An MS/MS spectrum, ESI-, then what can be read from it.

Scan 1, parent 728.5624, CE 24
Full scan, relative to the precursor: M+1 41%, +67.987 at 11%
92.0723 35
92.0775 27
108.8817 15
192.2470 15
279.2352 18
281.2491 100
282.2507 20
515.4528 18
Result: Probably PE O-36:2, C41H80NO7P, as [M-H]-. Observed at 814 s.
Annotated peaks: 281.2491 C18H33O2- | 92.0723 C3H10NO2-

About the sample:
Source: Homo sapiens
MS platform: Thermo Q Exactive Orbitrap
Strain: mobilized peripheral blood CD34+ cells
Material: cultured cells
Sample metadata: group: mPB-CD34+; chromatography: Reversed phase; ACQUITY UPLC HSS T3 (150 x 2.1mm,1.8um)
Study: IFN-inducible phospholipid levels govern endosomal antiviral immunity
